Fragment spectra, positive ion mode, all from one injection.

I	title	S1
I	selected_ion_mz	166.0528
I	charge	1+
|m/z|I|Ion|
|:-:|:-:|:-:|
|56.0496|21|C3H6N+|
|69.0334|12|C4H5O+|
|74.0235|100|C2H4NO2+|
|75.0261|25||
|84.9594|59||
|102.0547|18|C4H8NO2+|
|102.9700|18||
|123.0437|10||
|149.0262|17|C5H9O3S+|
|166.0517|18|C5H12NO3S+ precursor|
Annotation: [M+H]+ of C5H11NO3S, probably Methionine sulfoxide, C[S+]([O-])CCC(N)C(=O)O. Class: Carboxylic acids and derivatives. Observed at 16 s.
Possible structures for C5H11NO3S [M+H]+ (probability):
0.79 Methionine sulfoxide, C[S+]([O-])CCC(N)C(=O)O
0.21 other

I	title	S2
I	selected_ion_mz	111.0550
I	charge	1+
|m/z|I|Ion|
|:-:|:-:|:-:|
|55.0544|3|C4H7+|
|56.0496|6|C3H6N+|
|69.0446|3|C3H5N2+|
|70.0650|3||
|82.0523|6||
|83.0601|55|C4H7N2+|
|93.0445|5|C5H5N2+|
|95.0237|6|C4H3N2O+|
|111.0551|100|C5H7N2O+ precursor|
Annotation: [M+H]+ of C5H6N2O; best candidate, uncertain: Imidazole-4-acetaldehyde, O=CCc1c[nH]cn1. Class: Azoles. Observed at 17 s.
Possible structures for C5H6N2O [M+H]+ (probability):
0.69 Imidazole-4-acetaldehyde, O=CCc1c[nH]cn1
0.31 other

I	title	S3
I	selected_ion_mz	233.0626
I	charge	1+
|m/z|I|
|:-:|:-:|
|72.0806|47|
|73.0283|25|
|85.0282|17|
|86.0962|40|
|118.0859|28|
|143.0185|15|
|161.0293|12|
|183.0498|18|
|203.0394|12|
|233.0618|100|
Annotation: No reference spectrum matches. No confident formula. Small ions: 73.0283 C3H5O2+. Observed at 18 s.

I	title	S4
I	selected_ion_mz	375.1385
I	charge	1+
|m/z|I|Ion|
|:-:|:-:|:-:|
|97.0282|38|C5H5O2+|
|177.0654|24|C9H9N2O2+|
|189.0653|34|C10H9N2O2+|
|195.0758|34|C9H11N2O3+|
|219.0757|35||
|237.0861|31|C11H13N2O4+|
|272.0801|22||
|291.0968|38|C14H15N2O5+|
|339.1174|57|C15H19N2O7+|
|357.1283|100|C15H21N2O8+|
Annotation: Best ion formula, uncertain: C15H23N2O9+. Observed at 33 s.

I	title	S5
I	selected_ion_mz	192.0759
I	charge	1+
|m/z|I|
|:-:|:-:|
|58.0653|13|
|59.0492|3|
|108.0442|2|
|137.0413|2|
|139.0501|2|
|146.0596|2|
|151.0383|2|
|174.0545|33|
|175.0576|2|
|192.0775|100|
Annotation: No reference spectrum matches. No confident formula. Small ions: 139.0501 C6H7N2O2+, 59.0492 C3H7O+, 58.0653 C3H8N+. Observed at 42 s.

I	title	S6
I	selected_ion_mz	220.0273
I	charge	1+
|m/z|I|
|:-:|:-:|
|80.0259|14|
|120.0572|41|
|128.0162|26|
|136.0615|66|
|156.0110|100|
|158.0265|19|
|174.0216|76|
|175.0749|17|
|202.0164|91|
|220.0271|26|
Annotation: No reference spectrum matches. Tentative formulas, best first: C7H10NO5S+, score 0.64. Top candidate: [M+H]+ of C7H9NO5S. Assuming C7H10NO5S+: fragment formulas: 202.0164 C7H8NO4S+, 174.0216 C6H8NO3S+, 158.0265 C6H8NO2S+, 156.0110 C6H6NO2S+, 128.0162 C5H6NOS+. Mass differences fit H2O to 202.0164, CH2O2 to 174.0216, CH2O2 + H2O to 156.0110. Observed at 47 s.

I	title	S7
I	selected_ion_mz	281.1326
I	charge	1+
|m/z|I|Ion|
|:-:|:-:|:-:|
|69.0698|20|C5H9+|
|81.0697|15||
|83.0853|18||
|95.0853|14||
|97.1009|18||
|109.1010|9||
|111.1165|9||
|245.2258|13||
|249.1065|9|C8H14N6NaO2+|
|281.1324|100|C9H18N6NaO3+ precursor|
Annotation: Ion C9H18N6NaO3+, likely [M+Na]+ of C9H18N6O3; structure open. This ion alone may not settle the call. Observed at 92 s.

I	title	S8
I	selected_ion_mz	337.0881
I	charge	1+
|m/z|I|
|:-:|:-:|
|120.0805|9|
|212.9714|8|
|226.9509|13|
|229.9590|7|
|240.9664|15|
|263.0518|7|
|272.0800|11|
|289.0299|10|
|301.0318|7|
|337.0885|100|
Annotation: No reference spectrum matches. No confident formula. Small ions: 120.0805 C8H10N+. Often a marker: 120.0805 (phenylalanine immonium); isomers are possible. Observed at 119 s.

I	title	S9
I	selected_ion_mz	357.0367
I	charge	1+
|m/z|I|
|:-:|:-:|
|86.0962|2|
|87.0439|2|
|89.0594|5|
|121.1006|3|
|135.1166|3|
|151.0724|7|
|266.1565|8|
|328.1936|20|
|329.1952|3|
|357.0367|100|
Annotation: Best ion formula, uncertain: C13H16Cl2N2NaO4+. This ion alone may not settle the call. Observed at 133 s.

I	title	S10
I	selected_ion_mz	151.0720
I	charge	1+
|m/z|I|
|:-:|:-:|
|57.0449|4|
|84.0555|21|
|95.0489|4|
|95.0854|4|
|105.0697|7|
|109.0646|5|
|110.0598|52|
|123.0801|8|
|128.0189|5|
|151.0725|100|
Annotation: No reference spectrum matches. No confident formula. Small ions: 110.0598 C6H8NO+, 109.0646 C7H9O+, 95.0854 C7H11+, 95.0489 C6H7O+, 84.0555 C3H6N3+, 57.0449 C2H5N2+. Observed at 144 s.

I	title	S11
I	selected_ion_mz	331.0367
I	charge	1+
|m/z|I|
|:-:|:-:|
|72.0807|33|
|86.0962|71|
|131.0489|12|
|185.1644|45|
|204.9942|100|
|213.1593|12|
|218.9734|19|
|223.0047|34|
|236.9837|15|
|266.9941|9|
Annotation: Likely metal adduct ion. Observed at 152 s.

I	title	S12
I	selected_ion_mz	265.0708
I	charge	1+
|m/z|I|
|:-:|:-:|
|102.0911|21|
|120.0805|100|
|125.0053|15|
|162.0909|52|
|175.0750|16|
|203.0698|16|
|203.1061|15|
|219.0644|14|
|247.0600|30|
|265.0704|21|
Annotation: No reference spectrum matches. Tentative formulas, best first: C11H15ClN2NaO2+, score 0.10. Mass differences fit H2O to 247.0600, CH2O2 to 219.0644. Small ions: 102.0911 C5H12NO+. Observed at 154 s.

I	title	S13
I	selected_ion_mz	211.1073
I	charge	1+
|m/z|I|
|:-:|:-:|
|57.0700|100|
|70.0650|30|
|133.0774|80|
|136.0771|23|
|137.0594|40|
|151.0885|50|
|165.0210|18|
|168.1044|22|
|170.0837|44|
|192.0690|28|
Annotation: Composition C10H15N2O3+; not identified further. This scan alone may not settle the call. Observed at 155 s.

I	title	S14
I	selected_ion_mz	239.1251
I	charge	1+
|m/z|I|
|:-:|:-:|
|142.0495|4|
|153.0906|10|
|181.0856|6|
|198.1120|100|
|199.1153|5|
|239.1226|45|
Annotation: Composition C11H20NaO4+; not identified further. This ion alone may not settle the call. Much of the strong signal is not assigned to this ion. Observed at 163 s.

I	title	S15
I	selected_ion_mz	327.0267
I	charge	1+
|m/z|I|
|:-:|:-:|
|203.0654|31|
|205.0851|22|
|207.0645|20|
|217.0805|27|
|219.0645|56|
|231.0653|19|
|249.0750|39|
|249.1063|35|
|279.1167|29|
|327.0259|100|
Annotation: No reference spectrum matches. No confident formula. Observed at 169 s.

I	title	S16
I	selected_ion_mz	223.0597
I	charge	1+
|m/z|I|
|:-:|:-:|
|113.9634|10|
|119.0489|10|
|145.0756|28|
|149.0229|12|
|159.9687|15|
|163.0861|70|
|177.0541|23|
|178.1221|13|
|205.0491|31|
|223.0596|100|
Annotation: Ion C11H11O5+, likely [M+H]+ of C11H10O5; structure open. Observed at 171 s.

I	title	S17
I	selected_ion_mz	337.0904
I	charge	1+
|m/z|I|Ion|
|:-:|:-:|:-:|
|122.0542|80||
|191.0699|75|C11H11O3+|
|233.0803|48|C13H13O4+|
|243.0646|100|C14H11O4+|
|245.0439|35|C13H9O5+|
|246.0515|56|C13H10O5+•|
|259.0594|71|C14H11O5+|
|277.0699|48|C14H13O6+|
|305.0649|41|C15H13O7+|
|319.0803|54|C16H15O7+|
Annotation: Ion C16H17O8+, likely [M+H]+ of C16H16O8; structure open. Observed at 177 s.

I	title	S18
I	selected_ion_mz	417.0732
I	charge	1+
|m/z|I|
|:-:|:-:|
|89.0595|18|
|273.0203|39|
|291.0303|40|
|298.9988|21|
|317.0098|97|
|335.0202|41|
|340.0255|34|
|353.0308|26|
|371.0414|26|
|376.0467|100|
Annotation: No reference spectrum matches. No confident formula. Small ions: 89.0595 C4H9O2+. Often a marker: 89.0595 (polyethylene glycol unit); isomers are possible. Observed at 186 s.

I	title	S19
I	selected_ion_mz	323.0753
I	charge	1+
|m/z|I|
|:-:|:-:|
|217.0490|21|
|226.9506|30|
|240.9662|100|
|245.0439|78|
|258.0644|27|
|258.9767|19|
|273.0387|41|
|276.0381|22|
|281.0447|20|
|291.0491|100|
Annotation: Ion C15H15O8+, likely [M+H]+ of C15H14O8; structure open. Observed at 199 s.

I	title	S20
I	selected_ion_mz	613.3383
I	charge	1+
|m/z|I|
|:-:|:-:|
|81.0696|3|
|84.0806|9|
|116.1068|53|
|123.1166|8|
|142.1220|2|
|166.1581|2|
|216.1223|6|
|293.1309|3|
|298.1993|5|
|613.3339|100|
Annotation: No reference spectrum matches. No confident formula. Small ions: 123.1166 C9H15+, 116.1068 C6H14NO+, 84.0806 C5H10N+. Often a marker: 84.0806 (lysine or pipecolate immonium); isomers are possible. Observed at 201 s.

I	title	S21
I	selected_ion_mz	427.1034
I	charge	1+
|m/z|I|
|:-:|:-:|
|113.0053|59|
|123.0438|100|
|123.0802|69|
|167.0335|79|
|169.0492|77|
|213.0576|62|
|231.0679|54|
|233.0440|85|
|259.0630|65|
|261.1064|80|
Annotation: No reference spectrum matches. No confident formula. Small ions: 169.0492 C8H9O4+, 123.0802 C8H11O+, 123.0438 C7H7O2+. Observed at 205 s.

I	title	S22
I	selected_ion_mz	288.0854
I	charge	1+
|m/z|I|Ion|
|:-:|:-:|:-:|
|113.0594|39|C6H9O2+|
|163.0723|59||
|181.0829|12||
|217.0855|16|C13H13O3+|
|242.0816|16||
|243.0645|94|C14H11O4+|
|257.0663|16||
|260.0909|26|C14H14NO4+|
|270.0754|91|C15H12NO4+|
|288.0865|100|C15H14NO5+ precursor|
Annotation: Ion C15H14NO5+, likely [M+H]+ of C15H13NO5; structure open. Observed at 211 s.

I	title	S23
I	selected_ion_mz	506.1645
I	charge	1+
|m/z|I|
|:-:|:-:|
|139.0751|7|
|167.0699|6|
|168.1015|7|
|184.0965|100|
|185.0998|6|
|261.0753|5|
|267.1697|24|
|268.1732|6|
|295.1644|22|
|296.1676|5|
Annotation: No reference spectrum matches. No confident formula. Small ions: 167.0699 C9H11O3+, 139.0751 C8H11O2+. Observed at 216 s.

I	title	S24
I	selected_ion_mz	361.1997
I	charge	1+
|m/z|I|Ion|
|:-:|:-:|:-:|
|119.0853|20|C9H11+|
|123.0437|20|C7H7O2+|
|133.1009|20|C10H13+|
|147.1164|18|C11H15+|
|203.1426|27|C14H19O+|
|221.1528|43|C14H21O2+|
|325.1786|35|C21H25O3+|
|343.1514|100||
|343.1906|34|C21H27O4+|
|361.2017|32|C21H29O5+ precursor|
Annotation: Ion C21H29O5+, likely [M+H]+ of C21H28O5; structure open. Observed at 219 s.

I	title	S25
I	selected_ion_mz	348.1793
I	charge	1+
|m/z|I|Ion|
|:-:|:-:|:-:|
|95.0489|50|C6H7O+|
|109.1009|46|C8H13+|
|119.0852|48|C9H11+|
|121.1009|56||
|123.0437|67|C7H7O2+|
|141.0543|55|C7H9O3+|
|188.0549|65|C7H10NO5+|
|189.1633|91|C14H21+|
|329.2101|98||
|348.1804|100|C19H26NO5+ precursor|
Annotation: Ion C19H26NO5+, likely [M+H]+ of C19H25NO5; structure open. Observed at 232 s.

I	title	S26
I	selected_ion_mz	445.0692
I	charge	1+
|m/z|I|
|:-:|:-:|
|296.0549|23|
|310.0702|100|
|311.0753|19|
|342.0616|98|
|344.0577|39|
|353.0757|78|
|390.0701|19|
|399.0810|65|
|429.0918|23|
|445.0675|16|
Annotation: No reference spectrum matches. Tentative formulas, best first: C20H17N2O8S+, score 0.20. Observed at 237 s.

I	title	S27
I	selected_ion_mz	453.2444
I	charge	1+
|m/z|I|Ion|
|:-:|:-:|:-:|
|191.0697|11|C11H11O3+|
|231.0282|7||
|263.0545|4||
|403.2077|100||
|404.2111|13||
|435.2390|19||
|453.2461|33|C22H38NaO8+ precursor|
Annotation: Best ion formula, uncertain: C22H38NaO8+. Observed at 239 s.

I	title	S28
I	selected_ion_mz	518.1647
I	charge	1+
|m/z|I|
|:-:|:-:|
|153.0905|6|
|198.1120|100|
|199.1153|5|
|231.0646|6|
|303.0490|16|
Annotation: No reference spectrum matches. Tentative formulas, best first: C25H28NO11+, score 0.68. Top candidate: [M+NH4]+ of C25H24O11. Assuming C25H28NO11+: peaks explained: 303.0490 C15H11O7+, 231.0646 C13H11O4+, 198.1120 C10H16NO3+, 153.0905 C9H13O2+. Observed at 242 s.

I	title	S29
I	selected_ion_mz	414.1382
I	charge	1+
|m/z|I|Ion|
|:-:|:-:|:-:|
|191.0698|7|C11H11O3+|
|205.0854|6|C12H13O3+|
|207.0647|11|C11H11O4+|
|219.0647|67|C12H11O4+|
|220.0680|4||
|231.0646|6|C13H11O4+|
|247.0595|22|C13H11O5+|
|265.0701|15|C13H13O6+|
|293.0649|100|C14H13O7+|
|294.0683|10||
Annotation: Ion C18H24NO10+, likely [M+NH4]+ of C18H20O10; structure open. Observed at 247 s.

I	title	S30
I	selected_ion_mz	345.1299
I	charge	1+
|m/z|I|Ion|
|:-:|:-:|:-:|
|69.0698|8|C5H9+|
|118.0495|18||
|145.1008|10|C11H13+|
|163.0722|30|C8H12NaO2+|
|177.0878|56|C9H14NaO2+|
|186.1120|100||
|187.1476|12|C14H19+|
|207.0983|32|C10H16NaO3+|
|327.1946|10||
|345.1297|92|C17H22NaO6+ precursor|
Annotation: Ion C17H22NaO6+, likely [M+Na]+ of C17H22O6; structure open. Observed at 251 s.

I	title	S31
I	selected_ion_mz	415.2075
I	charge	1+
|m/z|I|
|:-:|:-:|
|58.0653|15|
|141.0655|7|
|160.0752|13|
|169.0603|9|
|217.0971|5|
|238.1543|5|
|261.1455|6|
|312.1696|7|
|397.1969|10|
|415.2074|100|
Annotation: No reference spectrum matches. Tentative formulas, best first: C20H27N6O4+, score 0.65. Top candidate: [M+H]+ of C20H26N6O4. Assuming C20H27N6O4+: fragments: 397.1969 C20H25N6O3+, 312.1696 C18H22N3O2+, 261.1455 C12H17N6O+, 238.1543 C12H20N3O2+, 217.0971 C12H13N2O2+, 169.0603 C7H9N2O3+, 160.0752 C10H10NO+, 141.0655 C6H9N2O2+, 58.0653 C3H8N+. Mass differences fit H2O to 397.1969. Observed at 252 s.

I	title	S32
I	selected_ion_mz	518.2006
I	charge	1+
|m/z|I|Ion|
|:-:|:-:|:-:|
|198.1120|18|C10H16NO3+|
|217.0853|5|C13H13O3+|
|243.0646|100|C14H11O4+|
|244.0679|8||
|261.0752|13|C14H13O5+|
|303.0852|6|C16H15O6+|
Annotation: Best ion formula, uncertain: C26H32NO10+. This ion alone may not settle the call. Observed at 256 s.

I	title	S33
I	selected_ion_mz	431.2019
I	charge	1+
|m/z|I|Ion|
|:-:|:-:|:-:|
|152.0338|3||
|170.0442|3||
|188.0551|4||
|214.1067|4||
|243.0647|7||
|272.0661|3||
|273.0749|7||
|413.1923|41|C22H30NaO6+|
|414.1918|6||
|431.2028|100|C22H32NaO7+ precursor|
Annotation: Best ion formula, uncertain: C22H32NaO7+. This scan alone may not settle the call. Observed at 257 s.

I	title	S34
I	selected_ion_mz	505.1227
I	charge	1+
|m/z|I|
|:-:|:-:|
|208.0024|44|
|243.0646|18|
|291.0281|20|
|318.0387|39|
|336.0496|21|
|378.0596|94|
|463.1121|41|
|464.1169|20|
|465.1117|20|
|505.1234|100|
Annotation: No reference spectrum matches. Tentative formulas, best first: C26H21N2O9+, score 0.20. Mass differences fit C2H2O to 463.1121. Observed at 258 s.

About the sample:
Organism: Alternaria
Instrument: Q Exactive
Study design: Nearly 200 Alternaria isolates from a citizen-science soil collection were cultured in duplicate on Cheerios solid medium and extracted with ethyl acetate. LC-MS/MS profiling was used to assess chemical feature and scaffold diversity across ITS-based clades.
This injection: extract: ethyl acetate; material: fungal culture extract; time: 3 weeks; method: C18 reverse phase, positive ESI, Q Exactive
Title: Chemical and Genetic Fungal Diversity
Tags: LCMS, ALTERNARIA
Accession: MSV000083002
